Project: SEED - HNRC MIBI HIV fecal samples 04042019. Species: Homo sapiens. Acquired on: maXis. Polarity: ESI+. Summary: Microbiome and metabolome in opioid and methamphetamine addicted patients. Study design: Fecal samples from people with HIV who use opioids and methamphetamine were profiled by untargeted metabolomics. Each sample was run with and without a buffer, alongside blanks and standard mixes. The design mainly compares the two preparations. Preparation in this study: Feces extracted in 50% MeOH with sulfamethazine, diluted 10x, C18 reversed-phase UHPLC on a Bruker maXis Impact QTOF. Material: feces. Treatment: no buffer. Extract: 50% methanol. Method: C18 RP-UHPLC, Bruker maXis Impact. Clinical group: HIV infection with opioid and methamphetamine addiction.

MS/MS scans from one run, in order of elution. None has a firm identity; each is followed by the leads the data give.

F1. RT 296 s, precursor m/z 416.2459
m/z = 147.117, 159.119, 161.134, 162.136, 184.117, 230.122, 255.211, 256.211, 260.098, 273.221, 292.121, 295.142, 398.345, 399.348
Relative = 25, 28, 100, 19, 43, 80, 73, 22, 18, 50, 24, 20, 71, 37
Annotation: By mass alone: 147.117 C11H15+. Formula: undetermined. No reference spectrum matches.

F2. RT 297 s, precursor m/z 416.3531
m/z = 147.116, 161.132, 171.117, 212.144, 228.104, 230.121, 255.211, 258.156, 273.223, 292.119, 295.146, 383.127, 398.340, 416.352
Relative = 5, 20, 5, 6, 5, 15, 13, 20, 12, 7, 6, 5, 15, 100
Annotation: Tentatively Tomatidine, CC1CCC2(NC1)OC1CC3C4CCC5CC(O)CCC5(C)C4CCC3(C)C1C2C or a related isomer (C27H45NO2, [M+H]+).

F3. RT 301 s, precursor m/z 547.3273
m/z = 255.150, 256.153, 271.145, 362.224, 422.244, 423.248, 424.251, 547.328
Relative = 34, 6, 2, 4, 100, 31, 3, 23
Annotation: Ion C32H43N4O4+, likely [M+H]+ of C32H42N4O4; structure open. Class: Tetrapyrroles and derivatives. (p = 0.80).
Assigned peaks: 255.150 = C16H19N2O+ | 422.244 = C25H32N3O3+ | 547.328 = C32H43N4O4+ (precursor)
